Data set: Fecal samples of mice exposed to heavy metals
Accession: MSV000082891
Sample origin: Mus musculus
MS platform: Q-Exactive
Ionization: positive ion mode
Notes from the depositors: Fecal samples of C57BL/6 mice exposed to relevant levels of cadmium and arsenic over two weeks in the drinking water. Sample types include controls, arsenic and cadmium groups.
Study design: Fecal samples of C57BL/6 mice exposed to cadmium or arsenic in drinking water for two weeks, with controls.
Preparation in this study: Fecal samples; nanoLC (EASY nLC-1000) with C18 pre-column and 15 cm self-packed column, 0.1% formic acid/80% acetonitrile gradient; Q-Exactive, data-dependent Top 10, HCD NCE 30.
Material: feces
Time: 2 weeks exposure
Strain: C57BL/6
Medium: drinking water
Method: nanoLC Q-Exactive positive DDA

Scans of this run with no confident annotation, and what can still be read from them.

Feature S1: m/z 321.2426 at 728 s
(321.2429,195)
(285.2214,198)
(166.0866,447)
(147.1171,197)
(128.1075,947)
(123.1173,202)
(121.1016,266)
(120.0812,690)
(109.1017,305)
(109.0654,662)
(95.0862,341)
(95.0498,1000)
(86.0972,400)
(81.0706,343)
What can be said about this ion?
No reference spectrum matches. Formula: undetermined. Neutral losses: 2 H2O to 285.2214. By mass alone: 147.1171 C11H15+, 128.1075 C7H14NO+, 123.1173 C9H15+, 121.1016 C9H13+, 120.0812 C8H10N+, 109.1017 C8H13+, 109.0654 C7H9O+, 95.0862 C7H11+, 95.0498 C6H7O+, 86.0972 C5H12N+, 81.0706 C6H9+. Possible markers: 120.0812 (phenylalanine immonium), 86.0972 (leucine or isoleucine immonium).

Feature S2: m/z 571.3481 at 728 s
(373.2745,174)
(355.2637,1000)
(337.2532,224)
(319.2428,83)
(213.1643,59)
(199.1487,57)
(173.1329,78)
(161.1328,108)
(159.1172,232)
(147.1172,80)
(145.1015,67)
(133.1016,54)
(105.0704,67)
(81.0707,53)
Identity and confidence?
Likely formula C30H50O10 ([M+H]+, ion C30H51O10+). Much of the strong signal is not assigned to this ion.

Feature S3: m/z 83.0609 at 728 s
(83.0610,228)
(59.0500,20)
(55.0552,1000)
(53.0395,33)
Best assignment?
Likely formula C4H6N2 ([M+H]+, ion C4H7N2+).

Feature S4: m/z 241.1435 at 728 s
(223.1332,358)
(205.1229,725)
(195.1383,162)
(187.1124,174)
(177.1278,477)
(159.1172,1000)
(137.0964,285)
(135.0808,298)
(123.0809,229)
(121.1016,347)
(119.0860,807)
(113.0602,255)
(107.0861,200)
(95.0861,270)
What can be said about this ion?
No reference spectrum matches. Formula: undetermined. Neutral losses: H2O to 223.1332, 2 H2O to 205.1229, CH2O2 + H2O to 177.1278, C6H10O4 to 95.0861. By mass alone: 123.0809 C8H11O+, 121.1016 C9H13+, 119.0860 C9H11+, 113.0602 C6H9O2+, 107.0861 C8H11+, 95.0861 C7H11+.

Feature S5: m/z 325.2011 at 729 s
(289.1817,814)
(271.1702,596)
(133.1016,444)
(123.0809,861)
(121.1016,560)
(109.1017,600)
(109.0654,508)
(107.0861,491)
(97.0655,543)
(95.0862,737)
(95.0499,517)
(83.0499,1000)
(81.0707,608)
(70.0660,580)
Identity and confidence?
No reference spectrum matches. Formula: undetermined. Neutral losses: 2 H2O to 289.1817, 3 H2O to 271.1702. By mass alone: 133.1016 C10H13+, 123.0809 C8H11O+, 121.1016 C9H13+, 109.1017 C8H13+, 109.0654 C7H9O+, 107.0861 C8H11+, 97.0655 C6H9O+, 95.0862 C7H11+, 95.0499 C6H7O+, 83.0499 C5H7O+, 81.0707 C6H9+, 70.0660 C4H8N+. Possible markers: 70.0660 (proline immonium).

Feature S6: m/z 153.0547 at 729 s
(153.0550,1000) C8H9O3+ precursor
(135.1173,315)
(135.0445,562) C8H7O2+ (H2O lost)
(125.0603,506) C7H9O2+ (CO lost)
(111.0810,940)
(111.0446,560) C6H7O2+ (C2H2O lost)
(109.1018,273)
(109.0654,272) C7H9O+ (CO2 lost)
(107.0861,531)
(97.0654,294) C6H9O+ (C2O2 lost)
(95.0498,522) C6H7O+ (C2H2O2 lost)
(93.0706,925)
(93.0342,326) C6H5O+ (C2H4O2 lost)
(81.0707,280) C6H9+ (C2O3 lost)
What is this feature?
Ion formula C8H9O3+; adduct and structure open.

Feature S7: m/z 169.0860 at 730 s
(169.0867,271) C9H13O3+ precursor
(151.1121,229)
(151.0759,110) C9H11O2+ (H2O lost)
(133.1016,130)
(123.1173,1000)
(123.0810,427) C8H11O+ (CH2O2 lost)
(111.0809,111) C7H11O+ (C2H2O2 lost)
(111.0446,246) C6H7O2+ (C3H6O lost)
(109.1017,307)
(109.0653,765) C7H9O+ (C2H4O2 lost)
(107.0861,508) C8H11+ (CH2O3 lost)
(95.0862,178) C7H11+ (C2H2O3 lost)
(93.0706,143) C7H9+ (C2H4O3 lost)
(81.0707,570) C6H9+ (C3H4O3 lost)
Identity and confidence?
Ion formula C9H13O3+; adduct and structure open. May be an in-source fragment.

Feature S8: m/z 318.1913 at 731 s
(300.1598,72)
(220.0971,284) C12H14NO3+ (C3H14O3 lost)
(206.0816,318)
(192.0656,76)
(157.0862,219) C8H13O3+ (C7H15NO3 lost)
(123.0809,51) C8H11O+ (C7H17NO5 lost)
(115.0758,211) C6H11O2+
(109.1018,51) C8H13+
(109.0654,60) C7H9O+
(101.0602,91) C5H9O2+
(99.0446,1000) C5H7O2+
(97.0654,362) C6H9O+
(95.0861,87) C7H11+
(81.0705,43) C6H9+
Which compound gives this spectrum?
Ion formula C15H28NO6+; adduct and structure open. This scan alone may not settle the call.

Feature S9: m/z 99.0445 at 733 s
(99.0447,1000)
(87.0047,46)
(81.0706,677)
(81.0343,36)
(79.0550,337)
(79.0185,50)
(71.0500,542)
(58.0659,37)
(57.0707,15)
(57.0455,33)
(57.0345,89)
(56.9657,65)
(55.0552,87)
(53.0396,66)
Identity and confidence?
Ion formula probably C5H7O2+.

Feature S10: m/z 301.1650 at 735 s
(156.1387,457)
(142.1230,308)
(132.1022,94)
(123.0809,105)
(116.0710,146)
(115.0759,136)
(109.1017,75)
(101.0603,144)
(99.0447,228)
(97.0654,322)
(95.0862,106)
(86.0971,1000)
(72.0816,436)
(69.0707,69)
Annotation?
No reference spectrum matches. Tentative formulas, best first: C16H21N4O2+ (100% of fragment height). By mass alone: 123.0809 C8H11O+, 116.0710 C5H10NO2+, 115.0759 C6H11O2+, 109.1017 C8H13+, 101.0603 C5H9O2+, 99.0447 C5H7O2+, 97.0654 C6H9O+, 95.0862 C7H11+, 86.0971 C5H12N+, 72.0816 C4H10N+, 69.0707 C5H9+. Possible markers: 86.0971 (leucine or isoleucine immonium).

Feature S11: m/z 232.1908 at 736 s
(232.1911,51) C12H26NO3+ precursor
(214.1808,36)
(171.1383,313) C10H19O2+ (C2H7NO lost)
(127.1121,32)
(123.0809,24)
(106.0868,1000) C4H12NO2+ (*N(CCO)CCO)
(99.0447,44) C5H7O2+ (C7H19NO lost)
(97.0655,26)
(88.0763,638) C4H10NO+ (C8H16O2 lost)
(70.0660,88) C4H8N+ (C8H18O3 lost)
(57.0708,67) C4H9+ (*CCCC)
What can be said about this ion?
Likely N,N-bis(2-hydroxyethyl)octanamide, CCCCCCCC(=O)N(CCO)CCO (C12H25NO3, [M+H]+). Likely class: Fatty Acyls.
Possible structures for C12H25NO3 [M+H]+ (probability): N,N-bis(2-hydroxyethyl)octanamide, CCCCCCCC(=O)N(CCO)CCO: 0.78; not listed: 0.22

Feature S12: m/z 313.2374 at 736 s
(277.2167,409) C18H29O2+ (2 H2O lost)
(196.0693,1000)
(195.0658,845)
(169.0863,283) C9H13O3+ (C9H20O lost)
(166.0583,495)
(165.0550,625)
(136.0759,268)
(135.1172,368) C10H15+ (C8H18O4 lost)
(123.0809,493) C8H11O+ (C10H22O3 lost)
(121.1016,481) C9H13+ (C9H20O4 lost)
(109.1018,302) C8H13+
(107.0861,279) C8H11+
(95.0862,459) C7H11+
(81.0707,428) C6H9+
What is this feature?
Likely formula C18H32O4 ([M+H]+, ion C18H33O4+).

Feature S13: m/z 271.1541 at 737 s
(235.1333,710) C14H19O3+ (2 H2O lost)
(217.1229,635) C14H17O2+ (3 H2O lost)
(207.1387,810) C13H19O2+ (CH2O2 + H2O lost)
(193.1229,631) C12H17O2+ (C2H6O3 lost)
(165.1278,857) C11H17O+ (C3H6O4 lost)
(147.1172,859) C11H15+ (C3H8O5 lost)
(139.0758,624) C8H11O2+ (C6H12O3 lost)
(123.0809,980) C8H11O+ (C6H12O4 lost)
(121.1016,625) C9H13+ (C5H10O5 lost)
(109.1016,675) C8H13+ (C6H10O5 lost)
(107.0861,721) C8H11+ (C6H12O5 lost)
(97.0655,891) C6H9O+ (C8H14O4 lost)
(95.0862,1000) C7H11+ (C7H12O5 lost)
(81.0707,626) C6H9+ (C8H14O5 lost)
What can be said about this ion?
Likely formula C14H22O5 ([M+H]+, ion C14H23O5+).

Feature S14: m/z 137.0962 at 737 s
(137.0966,863) C9H13O+ precursor
(122.0364,149)
(119.0689,744)
(119.0502,131)
(109.1017,364) C8H13+ (CO lost)
(109.0652,331) C7H9O+ (C2H4 lost)
(95.0862,988) C7H11+ (C2H2O lost)
(95.0499,167) C6H7O+ (C3H6 lost)
(94.0419,82)
(93.0705,632) C7H9+ (C2H4O lost)
(91.0548,356) C7H7+ (C2H6O lost)
(81.0706,1000) C6H9+ (C3H4O lost)
(79.0551,129) C6H7+ (C3H6O lost)
(67.0551,322) C5H7+ (C4H6O lost)
Identity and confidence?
Likely formula C9H12O ([M+H]+, ion C9H13O+).
Possible structures for C9H12O [M+H]+ (probability): 1-Phenyl-1-propanol, CCC(O)c1ccccc1: 0.06; 4-ethylbenzyl alcohol, CCc1ccc(CO)cc1: 0.04; Cc1ccc(C(C)O)cc1: 0.03; not listed: 0.87

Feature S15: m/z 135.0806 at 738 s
(135.0809,283) C9H11O+ precursor
(118.0656,1000)
(107.0861,337) C8H11+ (CO lost)
(107.0497,602) C7H7O+ (C2H4 lost)
(105.0453,69)
(95.0498,204) C6H7O+ (C3H4 lost)
(94.0657,148)
(93.0705,212) C7H9+ (C2H2O lost)
(91.0550,147) C7H7+ (C2H4O lost)
(89.0605,92)
(79.0550,221) C6H7+ (C3H4O lost)
(73.0656,522)
(73.0293,48)
(59.0500,75) C3H7O+ (C6H4 lost)
Annotation?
Ion formula C9H11O+; adduct and structure open.

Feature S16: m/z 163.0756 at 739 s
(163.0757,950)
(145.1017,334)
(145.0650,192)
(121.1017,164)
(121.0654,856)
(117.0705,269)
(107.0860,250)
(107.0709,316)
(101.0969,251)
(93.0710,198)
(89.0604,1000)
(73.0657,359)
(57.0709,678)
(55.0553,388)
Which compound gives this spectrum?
Ion formula C10H11O2+; adduct and structure open.

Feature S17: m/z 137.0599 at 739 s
(137.0600,991) C8H9O2+ precursor
(122.0368,78)
(119.0858,81)
(119.0689,455)
(118.0658,154)
(109.1016,335)
(109.0653,240) C7H9O+ (CO lost)
(95.0862,1000)
(95.0497,129) C6H7O+ (C2H2O lost)
(93.0706,413) C7H9+ (CO2 lost)
(91.0549,302) C7H7+ (CH2O2 lost)
(81.0707,724) C6H9+ (C2O2 lost)
(79.0550,99) C6H7+ (C2H2O2 lost)
(67.0551,268) C5H7+ (C3H2O2 lost)
Which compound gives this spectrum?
Likely formula C8H8O2 ([M+H]+, ion C8H9O2+).

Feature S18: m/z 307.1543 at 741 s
(307.1531,398) C17H23O5+ precursor
(211.1123,431) C15H15O+ (C2H8O4 lost)
(187.1122,551) C13H15O+ (C4H8O4 lost)
(159.1172,432) C12H15+ (C5H8O5 lost)
(159.0808,436) C11H11O+ (C6H12O4 lost)
(145.1015,383) C11H13+ (C6H10O5 lost)
(137.1329,385) C10H17+ (C7H6O5 lost)
(130.0655,483)
(123.1173,630) C9H15+ (C8H8O5 lost)
(113.0601,585) C6H9O2+ (C11H14O3 lost)
(109.1017,967) C8H13+ (C9H10O5 lost)
(95.0861,1000) C7H11+
(95.0497,446) C6H7O+
(81.0706,574) C6H9+
What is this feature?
Likely formula C17H22O5 ([M+H]+, ion C17H23O5+).

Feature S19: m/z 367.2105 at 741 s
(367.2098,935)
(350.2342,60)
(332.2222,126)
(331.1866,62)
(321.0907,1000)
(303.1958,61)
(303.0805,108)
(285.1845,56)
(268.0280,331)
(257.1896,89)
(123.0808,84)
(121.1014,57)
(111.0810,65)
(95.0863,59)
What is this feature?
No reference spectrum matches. Formula: undetermined. By mass alone: 121.1014 C9H13+, 111.0810 C7H11O+, 95.0863 C7H11+.

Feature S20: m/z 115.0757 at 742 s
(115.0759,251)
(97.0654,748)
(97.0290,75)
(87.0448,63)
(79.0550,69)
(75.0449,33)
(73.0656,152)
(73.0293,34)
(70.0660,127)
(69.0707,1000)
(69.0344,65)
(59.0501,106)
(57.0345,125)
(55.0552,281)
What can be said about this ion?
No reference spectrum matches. Formula: undetermined. Neutral losses: H2O to 97.0654, C2H2O to 73.0656, CH2O2 to 69.0707, C2H4O2 to 55.0552. By mass alone: 97.0654 C6H9O+, 87.0448 C4H7O2+, 73.0656 C4H9O+, 70.0660 C4H8N+, 69.0707 C5H9+, 69.0344 C4H5O+, 59.0501 C3H7O+, 57.0345 C3H5O+, 55.0552 C4H7+.

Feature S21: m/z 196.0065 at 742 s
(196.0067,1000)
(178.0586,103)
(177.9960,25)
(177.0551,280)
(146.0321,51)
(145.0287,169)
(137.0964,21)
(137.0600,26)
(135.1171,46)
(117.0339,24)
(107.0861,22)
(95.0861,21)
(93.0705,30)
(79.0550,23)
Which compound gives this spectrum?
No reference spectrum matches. Formula: undetermined.

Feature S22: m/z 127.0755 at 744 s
(127.0759,305) C7H11O2+ precursor
(109.1017,1000)
(109.0654,424) C7H9O+ (H2O lost)
(109.0289,200)
(85.0655,426) C5H9O+ (C2H2O lost)
(83.0499,120) C5H7O+ (C2H4O lost)
(81.0706,968) C6H9+ (CH2O2 lost)
(81.0342,130) C5H5O+ (C2H6O lost)
(79.0551,192) C6H7+ (CH4O2 lost)
(71.0500,319) C4H7O+ (C3H4O lost)
(69.0707,249) C5H9+ (C2H2O2 lost)
(67.0551,378) C5H7+ (C2H4O2 lost)
(57.0709,255) C4H9+ (C3H2O2 lost)
(57.0345,173) C3H5O+ (C4H6O lost)
Annotation?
Likely formula C7H10O2 ([M+H]+, ion C7H11O2+).

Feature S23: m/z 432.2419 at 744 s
(414.2316,40)
(396.2985,26)
(293.2116,54) C18H29O3+ (C3H9NO3S lost)
(276.1270,26)
(253.1955,26)
(244.1369,47) C12H22NO2S+ (C9H16O4 lost)
(228.1055,125) C11H18NO2S+
(201.0949,41) C10H17O2S+
(181.0500,82) C9H9O4+
(146.0273,1000) C5H8NO2S+
(113.0602,27)
(100.0222,148) C4H6NS+
(95.0861,51) C7H11+
(81.0706,27)
What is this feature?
Likely formula C21H37NO6S ([M+H]+, ion C21H38NO6S+). This scan alone may not settle the call.

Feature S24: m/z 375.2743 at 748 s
(303.2325,503) C20H31O2+ (H8O4 lost)
(165.0914,496) C10H13O2+
(139.1121,349) C9H15O+
(135.1171,418) C10H15+
(123.1172,754) C9H15+
(121.1016,606) C9H13+
(111.0810,559) C7H11O+
(109.1017,771) C8H13+
(109.0653,1000) C7H9O+
(107.0860,488) C8H11+
(95.0862,851) C7H11+
(95.0498,819) C6H7O+
(93.0705,382) C7H9+
(81.0706,912) C6H9+
Which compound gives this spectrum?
Likely formula C20H38O6 ([M+H]+, ion C20H39O6+).

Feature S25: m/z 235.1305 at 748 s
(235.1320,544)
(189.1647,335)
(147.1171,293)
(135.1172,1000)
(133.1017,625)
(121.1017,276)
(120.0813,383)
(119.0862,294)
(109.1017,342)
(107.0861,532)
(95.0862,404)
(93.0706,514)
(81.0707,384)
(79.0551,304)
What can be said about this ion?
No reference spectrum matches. Formula: undetermined. By mass alone: 135.1172 C10H15+, 121.1017 C9H13+, 109.1017 C8H13+, 107.0861 C8H11+, 95.0862 C7H11+, 93.0706 C7H9+, 81.0707 C6H9+, 79.0551 C6H7+.

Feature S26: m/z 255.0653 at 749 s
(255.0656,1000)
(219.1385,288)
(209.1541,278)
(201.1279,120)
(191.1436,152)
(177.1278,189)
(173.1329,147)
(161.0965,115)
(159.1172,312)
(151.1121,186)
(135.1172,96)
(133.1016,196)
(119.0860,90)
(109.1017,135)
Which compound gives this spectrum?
Ion formula probably C15H11O4+. Another ion of the same compound would help confirm this. Much of the strong signal is not assigned to this ion.

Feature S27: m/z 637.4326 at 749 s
(389.2692,268) C24H37O4+
(371.2585,808) C24H35O3+
(354.2521,61)
(353.2479,1000)
(335.2374,311) C24H31O+
(317.2268,85) C24H29+
(311.2012,63) C21H27O2+
(255.2111,332) C19H27+
(253.1955,115) C19H25+
(247.1697,65) C16H23O2+
(229.1591,86) C16H21O+
(211.1485,78) C16H19+
(195.1384,62) C12H19O2+
(135.1171,116) C10H15+
Which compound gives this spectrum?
Ion formula probably C36H61O9+.

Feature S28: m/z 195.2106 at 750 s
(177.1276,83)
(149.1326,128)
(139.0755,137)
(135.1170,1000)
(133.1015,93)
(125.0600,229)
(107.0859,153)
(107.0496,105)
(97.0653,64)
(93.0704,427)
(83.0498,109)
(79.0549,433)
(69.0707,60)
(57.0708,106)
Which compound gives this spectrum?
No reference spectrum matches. Formula: undetermined. By mass alone: 69.0707 C5H9+, 57.0708 C4H9+.

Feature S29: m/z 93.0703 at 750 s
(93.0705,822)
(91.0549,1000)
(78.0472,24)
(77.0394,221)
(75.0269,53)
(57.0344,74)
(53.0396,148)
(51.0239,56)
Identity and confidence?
Ion formula C7H9+; adduct and structure open.
